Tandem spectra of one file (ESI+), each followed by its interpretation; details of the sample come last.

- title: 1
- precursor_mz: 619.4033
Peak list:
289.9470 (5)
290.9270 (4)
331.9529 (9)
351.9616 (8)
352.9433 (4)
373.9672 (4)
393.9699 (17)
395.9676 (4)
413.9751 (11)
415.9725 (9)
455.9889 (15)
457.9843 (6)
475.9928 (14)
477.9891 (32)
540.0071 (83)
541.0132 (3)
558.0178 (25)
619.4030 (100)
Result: Ion formula probably C30H60NaO11+. Some main peaks are unassigned, so the spectrum may be mixed. Retention time: 7.0 min.

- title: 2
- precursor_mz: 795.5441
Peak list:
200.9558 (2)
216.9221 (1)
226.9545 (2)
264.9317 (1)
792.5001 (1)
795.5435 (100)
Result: Ion formula probably C39H80NaO14+. Another ion of the same compound would help confirm this. Retention time: 7.6 min.

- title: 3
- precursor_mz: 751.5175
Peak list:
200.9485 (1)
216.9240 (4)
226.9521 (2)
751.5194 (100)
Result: Composition C37H76NaO13+; not identified further. Another ion of the same compound would help confirm this. Retention time: 7.7 min.

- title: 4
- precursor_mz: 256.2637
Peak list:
88.0754 (14) = C4H10NO+ (loss of C12H24)
102.0926 (8)
116.1051 (2)
130.1230 (2) = C7H16NO+ (loss of C9H18)
144.1381 (2) = C8H18NO+ (loss of C8H16)
172.1681 (4)
256.2638 (100) = C16H34NO+ precursor
Result: Likely Palmitamide, CCCCCCCCCCCCCCCC(N)=O or a close isomer (C16H33NO, [M+H]+). Class: Fatty Acyls. Retention time: 7.8 min.
Chance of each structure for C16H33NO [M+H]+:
- 0.75 Palmitamide, CCCCCCCCCCCCCCCC(N)=O
- 0.25 something else

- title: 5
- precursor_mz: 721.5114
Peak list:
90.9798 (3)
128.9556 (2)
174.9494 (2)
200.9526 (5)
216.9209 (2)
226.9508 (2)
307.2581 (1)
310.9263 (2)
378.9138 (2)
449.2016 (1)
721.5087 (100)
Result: Ion formula probably C38H73O12+. A better scan would help confirm this. Retention time: 7.9 min.

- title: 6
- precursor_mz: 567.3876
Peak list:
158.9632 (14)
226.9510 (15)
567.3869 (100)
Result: Ion formula probably C30H56NaO8+. A better scan would help confirm this. Retention time: 8.1 min.

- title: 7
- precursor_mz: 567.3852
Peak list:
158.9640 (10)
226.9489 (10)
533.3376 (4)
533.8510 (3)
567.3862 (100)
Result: Ion formula probably C30H56NaO8+. A better scan would help confirm this. Retention time: 8.1 min.

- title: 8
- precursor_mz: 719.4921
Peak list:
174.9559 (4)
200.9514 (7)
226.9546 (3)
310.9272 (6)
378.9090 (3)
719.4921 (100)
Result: Ion formula probably C36H72NaO12+. Another ion of the same compound would help confirm this. Retention time: 8.2 min.

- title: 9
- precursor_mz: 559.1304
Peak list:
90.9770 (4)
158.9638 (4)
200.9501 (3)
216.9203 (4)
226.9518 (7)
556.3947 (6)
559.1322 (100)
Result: Reads as siloxane background ion. A better scan would help confirm this. Retention time: 8.3 min.

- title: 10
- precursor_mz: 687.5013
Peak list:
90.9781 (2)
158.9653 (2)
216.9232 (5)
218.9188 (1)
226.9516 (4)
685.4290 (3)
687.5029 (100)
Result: Reads as inorganic or metal-containing ion. Retention time: 8.7 min.

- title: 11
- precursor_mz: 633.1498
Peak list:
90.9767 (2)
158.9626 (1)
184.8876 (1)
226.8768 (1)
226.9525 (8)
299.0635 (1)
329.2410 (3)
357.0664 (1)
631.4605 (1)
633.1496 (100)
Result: Ion formula probably C33H31Cl2N4O3S+. A better scan would help confirm this. Retention time: 8.9 min.
Chance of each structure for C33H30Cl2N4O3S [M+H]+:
- 0.08 Cc1cc(C)c(C2C(C#N)=C(N)N(c3ccc(Cl)c([N+](=O)[O-])c3)C3=C2C(=O)CC(C)(C)C3)cc1CSc1ccc(Cl)cc1
- 0.04 Cc1cc(CSc2ccc(Cl)cc2)c(C)c(C2C(C#N)=C(N)N(c3cc([N+](=O)[O-])ccc3Cl)C3=C2C(=O)CC(C)(C)C3)c1
- 0.04 Cc1cc(C)c(C2C(C#N)=C(N)N(c3cc([N+](=O)[O-])ccc3Cl)C3=C2C(=O)CC(C)(C)C3)cc1CSc1ccc(Cl)cc1
- 0.03 Cc1cc(C)c(C2C(C#N)=C(N)N(c3ccc(Cl)cc3[N+](=O)[O-])C3=C2C(=O)CC(C)(C)C3)cc1CSc1ccc(Cl)cc1
- 0.03 Cc1cc(CSc2ccc(Cl)cc2)c(C)c(C2C(C#N)=C(N)N(c3ccc(Cl)c([N+](=O)[O-])c3)C3=C2C(=O)CC(C)(C)C3)c1
- 0.78 something else

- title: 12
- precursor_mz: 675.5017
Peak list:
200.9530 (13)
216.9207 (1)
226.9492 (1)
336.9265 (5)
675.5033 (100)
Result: Reads as inorganic or metal-containing ion. Retention time: 9.0 min.

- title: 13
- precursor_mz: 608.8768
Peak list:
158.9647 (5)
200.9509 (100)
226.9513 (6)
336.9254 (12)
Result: Reads as inorganic or metal-containing ion. Retention time: 9.4 min.

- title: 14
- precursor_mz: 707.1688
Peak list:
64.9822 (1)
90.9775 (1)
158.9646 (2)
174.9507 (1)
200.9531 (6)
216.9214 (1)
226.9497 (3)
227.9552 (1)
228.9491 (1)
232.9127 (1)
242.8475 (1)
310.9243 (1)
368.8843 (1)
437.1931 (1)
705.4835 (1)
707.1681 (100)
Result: Reads as siloxane background ion. A better scan would help confirm this. Retention time: 9.4 min.

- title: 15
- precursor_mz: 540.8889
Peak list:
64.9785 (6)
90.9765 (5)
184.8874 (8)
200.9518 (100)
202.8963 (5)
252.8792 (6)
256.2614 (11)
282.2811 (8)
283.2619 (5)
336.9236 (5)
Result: Reads as inorganic or metal-containing ion. Retention time: 9.4 min.

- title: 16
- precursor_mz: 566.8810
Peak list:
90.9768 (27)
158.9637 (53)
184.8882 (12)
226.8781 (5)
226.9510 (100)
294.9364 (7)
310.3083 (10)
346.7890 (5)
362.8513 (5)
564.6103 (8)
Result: Reads as inorganic or metal-containing ion. Retention time: 9.4 min.

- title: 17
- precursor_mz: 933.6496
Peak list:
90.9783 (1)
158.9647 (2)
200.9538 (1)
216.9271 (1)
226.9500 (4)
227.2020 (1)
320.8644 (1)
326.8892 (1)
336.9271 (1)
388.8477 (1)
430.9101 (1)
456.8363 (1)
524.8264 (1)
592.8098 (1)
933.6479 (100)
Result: Ion formula probably C48H94NaO15+. Another ion of the same compound would help confirm this. Retention time: 9.6 min.

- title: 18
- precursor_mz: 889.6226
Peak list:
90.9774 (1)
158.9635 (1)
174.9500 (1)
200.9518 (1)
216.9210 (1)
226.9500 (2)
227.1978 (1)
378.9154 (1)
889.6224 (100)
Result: Ion formula probably C46H90NaO14+. A better scan would help confirm this. Retention time: 9.6 min.

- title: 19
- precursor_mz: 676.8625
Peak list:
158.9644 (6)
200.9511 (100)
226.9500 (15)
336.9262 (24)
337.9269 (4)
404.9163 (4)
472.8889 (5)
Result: Reads as inorganic or metal-containing ion. Retention time: 9.7 min.

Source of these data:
Source given for the study: Marine Sediment
Mass spectrometer: impact
This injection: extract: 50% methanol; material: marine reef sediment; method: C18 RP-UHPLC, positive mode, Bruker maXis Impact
Title: SEED Sediment Samples Dec 2018
Keywords: Marine Sediment, Reef, Soil
MassIVE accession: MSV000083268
